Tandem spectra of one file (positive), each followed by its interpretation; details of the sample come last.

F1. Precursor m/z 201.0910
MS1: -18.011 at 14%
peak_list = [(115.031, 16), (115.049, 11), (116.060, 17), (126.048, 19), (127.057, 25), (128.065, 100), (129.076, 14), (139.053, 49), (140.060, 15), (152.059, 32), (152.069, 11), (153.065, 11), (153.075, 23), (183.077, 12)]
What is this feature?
Best ion formula, uncertain: C13H13O2+. Some main peaks are unassigned, so the spectrum may be mixed. It comes off at 0.7 min. Energy setting: 20.

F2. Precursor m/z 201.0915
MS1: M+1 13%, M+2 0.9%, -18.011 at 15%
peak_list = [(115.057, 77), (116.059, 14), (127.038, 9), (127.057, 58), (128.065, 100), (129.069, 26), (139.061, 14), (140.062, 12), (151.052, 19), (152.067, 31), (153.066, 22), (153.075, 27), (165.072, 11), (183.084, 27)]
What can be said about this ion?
Best ion formula, uncertain: C13H13O2+. Some main peaks are unassigned, so the spectrum may be mixed. It comes off at 0.6 min. Energy setting: 20.

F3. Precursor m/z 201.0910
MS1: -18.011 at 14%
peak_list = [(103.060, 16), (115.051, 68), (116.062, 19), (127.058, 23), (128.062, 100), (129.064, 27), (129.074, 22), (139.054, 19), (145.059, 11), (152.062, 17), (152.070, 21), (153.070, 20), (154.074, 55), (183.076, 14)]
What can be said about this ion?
Best ion formula, uncertain: C13H13O2+. Some main peaks are unassigned, so the spectrum may be mixed. It comes off at 0.7 min. Energy setting: 20.

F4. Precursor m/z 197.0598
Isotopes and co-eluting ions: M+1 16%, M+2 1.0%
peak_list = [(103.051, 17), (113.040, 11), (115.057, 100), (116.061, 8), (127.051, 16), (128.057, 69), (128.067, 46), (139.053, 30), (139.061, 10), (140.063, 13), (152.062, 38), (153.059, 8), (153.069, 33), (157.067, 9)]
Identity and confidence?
Best ion formula, uncertain: C13H9O2+. Some main peaks are unassigned, so the spectrum may be mixed. It comes off at 0.6 min. Energy setting: 20.

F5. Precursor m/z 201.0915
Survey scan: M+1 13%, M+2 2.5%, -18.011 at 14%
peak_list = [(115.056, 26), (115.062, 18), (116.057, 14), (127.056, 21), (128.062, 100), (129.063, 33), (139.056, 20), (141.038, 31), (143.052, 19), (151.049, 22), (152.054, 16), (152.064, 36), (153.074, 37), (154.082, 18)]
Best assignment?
Best ion formula, uncertain: C13H13O2+. This scan alone may not settle the call. Some main peaks are unassigned, so the spectrum may be mixed. It comes off at 0.6 min. Energy setting: 20.

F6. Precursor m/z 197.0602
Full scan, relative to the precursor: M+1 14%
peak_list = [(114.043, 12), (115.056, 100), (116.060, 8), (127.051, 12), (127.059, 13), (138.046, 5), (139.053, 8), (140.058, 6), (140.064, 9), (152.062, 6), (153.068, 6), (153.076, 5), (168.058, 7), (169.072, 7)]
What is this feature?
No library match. Candidate ion formulas, none certain: C13H9O2+ (score 0.83, explains 43%). Assuming C13H9O2+: assigned ions: 139.053 C11H7+, 115.056 C9H7+. It comes off at 0.6 min. Energy setting: 20.

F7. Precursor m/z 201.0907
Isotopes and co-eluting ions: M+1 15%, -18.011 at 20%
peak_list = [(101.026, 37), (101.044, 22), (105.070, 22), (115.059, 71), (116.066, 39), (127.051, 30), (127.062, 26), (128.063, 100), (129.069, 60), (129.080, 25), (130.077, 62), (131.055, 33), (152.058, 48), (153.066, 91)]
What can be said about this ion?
Best ion formula, uncertain: C13H13O2+. Some main peaks are unassigned, so the spectrum may be mixed. It comes off at 0.7 min. Energy setting: 20.

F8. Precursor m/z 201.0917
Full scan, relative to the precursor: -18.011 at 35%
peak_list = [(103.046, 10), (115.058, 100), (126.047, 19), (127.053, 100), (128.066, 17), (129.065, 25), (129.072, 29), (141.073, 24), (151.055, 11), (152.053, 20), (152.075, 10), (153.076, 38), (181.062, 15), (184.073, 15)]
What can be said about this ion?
Best ion formula, uncertain: C13H13O2+. This scan alone may not settle the call. Some main peaks are unassigned, so the spectrum may be mixed. It comes off at 0.5 min. Energy setting: 20.

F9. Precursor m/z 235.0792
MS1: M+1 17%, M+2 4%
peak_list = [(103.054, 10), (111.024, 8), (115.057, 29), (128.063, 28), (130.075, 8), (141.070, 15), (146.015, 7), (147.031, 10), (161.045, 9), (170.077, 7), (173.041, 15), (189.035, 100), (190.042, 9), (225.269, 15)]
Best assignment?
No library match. Candidate ion formulas, none certain: C13H15O2S+ (score 0.78, explains 66%). Assuming C13H15O2S+: assigned ions: 189.035 C11H9OS+, 173.041 C11H9S+, 141.070 C11H9+, 115.057 C6H11S+, 103.054 C8H7+. It comes off at 0.6 min. Energy setting: 20.

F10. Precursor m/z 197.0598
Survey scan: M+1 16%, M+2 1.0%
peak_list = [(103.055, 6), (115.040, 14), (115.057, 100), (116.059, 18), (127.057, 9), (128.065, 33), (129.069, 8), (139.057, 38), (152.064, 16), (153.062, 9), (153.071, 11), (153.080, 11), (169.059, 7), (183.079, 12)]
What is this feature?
Best ion formula, uncertain: C13H9O2+. The call may need more than this one scan. Some main peaks are unassigned, so the spectrum may be mixed. It comes off at 0.6 min. Energy setting: 20.

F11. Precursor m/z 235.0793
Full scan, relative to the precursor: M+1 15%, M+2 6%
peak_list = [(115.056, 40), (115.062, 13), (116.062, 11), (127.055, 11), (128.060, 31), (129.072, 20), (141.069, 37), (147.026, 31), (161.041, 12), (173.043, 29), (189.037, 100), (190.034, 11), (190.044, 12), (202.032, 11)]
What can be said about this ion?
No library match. Candidate ion formulas, none certain: C13H15O2S+ (score 0.86, explains 78%). Assuming C13H15O2S+: main product ions: 189.037 C11H9OS+, 173.043 C11H9S+, 161.041 C10H9S+, 147.026 C9H7S+, 141.069 C11H9+, 127.055 C10H7+. Precursor loses C2H6O to 189.037. It comes off at 0.5 min. Energy setting: 20.

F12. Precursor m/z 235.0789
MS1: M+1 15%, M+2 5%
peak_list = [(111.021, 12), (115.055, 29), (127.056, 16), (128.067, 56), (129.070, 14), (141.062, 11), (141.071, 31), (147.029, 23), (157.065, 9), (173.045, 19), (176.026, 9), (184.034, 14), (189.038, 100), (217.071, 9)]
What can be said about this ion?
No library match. Candidate ion formulas, none certain: C13H15O2S+ (score 0.86, explains 60%). Assuming C13H15O2S+: peaks explained: 189.038 C11H9OS+, 157.065 C11H9O+, 141.071 C11H9+, 127.056 C7H11S+, 115.055 C9H7+. Precursor loses C2H6O to 189.038. It comes off at 0.6 min. Energy setting: 20.

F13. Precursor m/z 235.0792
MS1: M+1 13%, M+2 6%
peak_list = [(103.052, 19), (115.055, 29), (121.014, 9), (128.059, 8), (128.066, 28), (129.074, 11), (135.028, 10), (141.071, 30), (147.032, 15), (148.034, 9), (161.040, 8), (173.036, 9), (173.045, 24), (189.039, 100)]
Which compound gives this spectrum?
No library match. No confident formula. Precursor loses C2H6O to 189.039. Low-mass fragments fit 115.055 C9H7+. It comes off at 0.5 min. Energy setting: 20.

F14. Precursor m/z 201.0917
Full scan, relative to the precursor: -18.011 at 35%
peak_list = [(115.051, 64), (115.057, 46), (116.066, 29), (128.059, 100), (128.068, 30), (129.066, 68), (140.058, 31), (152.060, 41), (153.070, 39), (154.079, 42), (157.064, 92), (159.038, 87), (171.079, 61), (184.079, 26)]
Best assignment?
Best ion formula, uncertain: C13H13O2+. This scan alone may not settle the call. Some main peaks are unassigned, so the spectrum may be mixed. It comes off at 0.5 min. Energy setting: 20.

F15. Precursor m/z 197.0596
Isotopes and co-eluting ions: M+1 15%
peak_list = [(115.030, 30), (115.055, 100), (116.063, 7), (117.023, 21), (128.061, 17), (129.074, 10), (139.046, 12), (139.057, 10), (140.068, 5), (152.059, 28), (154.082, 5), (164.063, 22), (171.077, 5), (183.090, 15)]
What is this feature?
Best ion formula, uncertain: C13H9O2+. It comes off at 0.7 min. Energy setting: 20.

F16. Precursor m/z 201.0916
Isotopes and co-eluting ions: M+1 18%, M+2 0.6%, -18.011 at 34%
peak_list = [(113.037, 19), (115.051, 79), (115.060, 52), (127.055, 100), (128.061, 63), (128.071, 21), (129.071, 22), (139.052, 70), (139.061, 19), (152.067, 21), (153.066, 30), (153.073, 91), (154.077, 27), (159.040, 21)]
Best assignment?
Best ion formula, uncertain: C13H13O2+. Some main peaks are unassigned, so the spectrum may be mixed. It comes off at 0.5 min. Energy setting: 20.

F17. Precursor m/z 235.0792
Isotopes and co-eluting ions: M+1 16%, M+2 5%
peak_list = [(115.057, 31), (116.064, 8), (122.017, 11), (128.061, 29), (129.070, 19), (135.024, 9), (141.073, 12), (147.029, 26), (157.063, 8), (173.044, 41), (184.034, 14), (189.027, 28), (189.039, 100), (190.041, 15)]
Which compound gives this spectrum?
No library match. Candidate ion formulas, none certain: C10H19O2S2+ (score 0.09, explains 61%). Precursor loses C2H6O to 189.039. Low-mass fragments fit 129.070 C10H9+. It comes off at 0.6 min. Energy setting: 20.

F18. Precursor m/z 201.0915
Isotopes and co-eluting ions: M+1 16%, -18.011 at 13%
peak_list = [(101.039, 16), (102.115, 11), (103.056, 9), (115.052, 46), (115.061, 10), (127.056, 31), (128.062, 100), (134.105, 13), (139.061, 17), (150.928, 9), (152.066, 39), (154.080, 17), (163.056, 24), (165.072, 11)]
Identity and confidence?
Best ion formula, uncertain: C13H13O2+. It comes off at 0.6 min. Energy setting: 20.
Peaks: 101.039 = C8H5+ | 103.056 = C8H7+ | 115.052 = C9H7+ | 165.072 = C13H9+

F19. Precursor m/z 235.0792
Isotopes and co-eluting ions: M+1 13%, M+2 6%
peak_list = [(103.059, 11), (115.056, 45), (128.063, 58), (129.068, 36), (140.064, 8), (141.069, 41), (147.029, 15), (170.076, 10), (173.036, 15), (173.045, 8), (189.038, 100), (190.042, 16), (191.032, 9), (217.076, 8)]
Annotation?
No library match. Candidate ion formulas, none certain: C13H15O2S+ (score 0.78, explains 55%). Assuming C13H15O2S+: fragment formulas: 189.038 C11H9OS+, 141.069 C11H9+, 103.059 C5H11S+. Precursor loses C2H6O to 189.038. It comes off at 0.5 min. Energy setting: 20.

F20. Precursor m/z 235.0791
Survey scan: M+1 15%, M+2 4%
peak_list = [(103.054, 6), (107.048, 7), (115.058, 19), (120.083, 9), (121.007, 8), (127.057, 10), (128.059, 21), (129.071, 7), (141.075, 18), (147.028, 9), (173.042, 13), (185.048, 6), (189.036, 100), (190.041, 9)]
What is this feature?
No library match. Candidate ion formulas, none certain: C13H15O2S+ (score 0.87, explains 61%). Assuming C13H15O2S+: fragments: 189.036 C11H9OS+, 173.042 C11H9S+, 129.071 C10H9+, 127.057 C7H11S+, 115.058 C6H11S+, 107.048 C7H7O+, 103.054 C8H7+. Precursor loses C2H6O to 189.036. It comes off at 0.5 min. Energy setting: 20.

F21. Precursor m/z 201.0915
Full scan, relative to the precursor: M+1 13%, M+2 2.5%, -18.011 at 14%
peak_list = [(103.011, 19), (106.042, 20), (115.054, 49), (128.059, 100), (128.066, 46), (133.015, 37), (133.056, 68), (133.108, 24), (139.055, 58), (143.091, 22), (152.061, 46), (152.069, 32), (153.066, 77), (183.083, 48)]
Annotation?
Best ion formula, uncertain: C13H13O2+. Some main peaks are unassigned, so the spectrum may be mixed. It comes off at 0.6 min. Energy setting: 20.

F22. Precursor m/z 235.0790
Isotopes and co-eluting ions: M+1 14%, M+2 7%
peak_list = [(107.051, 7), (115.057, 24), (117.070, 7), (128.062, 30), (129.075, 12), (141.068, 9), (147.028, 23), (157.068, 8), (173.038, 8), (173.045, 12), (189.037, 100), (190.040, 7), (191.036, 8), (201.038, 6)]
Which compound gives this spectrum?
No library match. Candidate ion formulas, none certain: C13H15O2S+ (score 0.90, explains 62%). Assuming C13H15O2S+: assigned ions: 201.038 C12H9OS+, 189.037 C11H9OS+, 147.028 C9H7S+, 117.070 C9H9+, 115.057 C6H11S+. Precursor loses C2H6O to 189.037. It comes off at 0.5 min. Energy setting: 20.

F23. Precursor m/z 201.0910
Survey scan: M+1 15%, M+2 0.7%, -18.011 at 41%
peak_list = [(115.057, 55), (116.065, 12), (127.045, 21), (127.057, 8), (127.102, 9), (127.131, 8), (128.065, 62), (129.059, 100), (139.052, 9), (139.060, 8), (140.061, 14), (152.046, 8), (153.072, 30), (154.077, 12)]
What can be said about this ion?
Best ion formula, uncertain: C13H13O2+. Some main peaks are unassigned, so the spectrum may be mixed. It comes off at 0.5 min. Energy setting: 20.

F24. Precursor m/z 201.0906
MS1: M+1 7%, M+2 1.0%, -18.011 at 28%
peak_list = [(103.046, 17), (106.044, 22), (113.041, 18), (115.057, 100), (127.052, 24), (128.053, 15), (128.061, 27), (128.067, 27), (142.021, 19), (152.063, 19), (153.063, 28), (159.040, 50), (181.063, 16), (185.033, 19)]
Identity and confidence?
Best ion formula, uncertain: C13H13O2+. This scan alone may not settle the call. Some main peaks are unassigned, so the spectrum may be mixed. It comes off at 0.5 min. Energy setting: 20.

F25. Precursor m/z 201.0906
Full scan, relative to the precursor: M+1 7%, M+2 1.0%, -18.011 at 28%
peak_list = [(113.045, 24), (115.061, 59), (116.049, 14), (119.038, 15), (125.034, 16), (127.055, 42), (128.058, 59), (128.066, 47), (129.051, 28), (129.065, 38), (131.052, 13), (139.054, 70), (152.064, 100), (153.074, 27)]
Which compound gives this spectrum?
Best ion formula, uncertain: C13H13O2+. This scan alone may not settle the call. Some main peaks are unassigned, so the spectrum may be mixed. It comes off at 0.5 min. Energy setting: 20.

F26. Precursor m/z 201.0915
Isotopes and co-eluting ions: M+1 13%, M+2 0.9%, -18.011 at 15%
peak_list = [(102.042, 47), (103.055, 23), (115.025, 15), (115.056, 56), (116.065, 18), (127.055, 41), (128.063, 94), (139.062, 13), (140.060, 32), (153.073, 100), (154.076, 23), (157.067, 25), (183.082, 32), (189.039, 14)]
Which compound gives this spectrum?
Best ion formula, uncertain: C13H13O2+. Some main peaks are unassigned, so the spectrum may be mixed. It comes off at 0.6 min. Energy setting: 20.

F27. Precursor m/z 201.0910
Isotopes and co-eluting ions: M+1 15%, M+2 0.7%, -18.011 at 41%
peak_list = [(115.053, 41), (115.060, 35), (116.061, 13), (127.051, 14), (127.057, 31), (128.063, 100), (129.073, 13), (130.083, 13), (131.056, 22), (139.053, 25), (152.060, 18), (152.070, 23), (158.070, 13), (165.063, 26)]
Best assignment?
Best ion formula, uncertain: C13H13O2+. Some main peaks are unassigned, so the spectrum may be mixed. It comes off at 0.5 min. Energy setting: 20.

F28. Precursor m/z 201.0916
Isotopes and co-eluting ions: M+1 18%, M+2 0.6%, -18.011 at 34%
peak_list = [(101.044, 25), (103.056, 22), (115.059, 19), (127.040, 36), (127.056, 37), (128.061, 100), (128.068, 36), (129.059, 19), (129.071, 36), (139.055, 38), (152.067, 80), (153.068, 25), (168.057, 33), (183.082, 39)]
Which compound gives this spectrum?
Best ion formula, uncertain: C13H13O2+. Some main peaks are unassigned, so the spectrum may be mixed. It comes off at 0.5 min. Energy setting: 20.

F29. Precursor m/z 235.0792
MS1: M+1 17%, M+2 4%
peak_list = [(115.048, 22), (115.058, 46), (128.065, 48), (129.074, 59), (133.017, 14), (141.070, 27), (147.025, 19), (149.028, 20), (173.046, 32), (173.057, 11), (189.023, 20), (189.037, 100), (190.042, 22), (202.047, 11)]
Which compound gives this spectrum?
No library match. Candidate ion formulas, none certain: C13H15O2S+ (score 0.79, explains 54%). Assuming C13H15O2S+: fragment formulas: 189.037 C11H9OS+, 147.025 C9H7S+, 141.070 C11H9+, 115.058 C6H11S+. Precursor loses C2H6O to 189.037. It comes off at 0.6 min. Energy setting: 20.

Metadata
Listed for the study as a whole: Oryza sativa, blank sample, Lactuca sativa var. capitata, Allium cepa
Mass spectrometer: Waters Xevo G2 Q-Tof
Run details: organism: Glebionis coronaria; tissue: leaf, stem; growth med: soil (promix and vermiculite)
Title: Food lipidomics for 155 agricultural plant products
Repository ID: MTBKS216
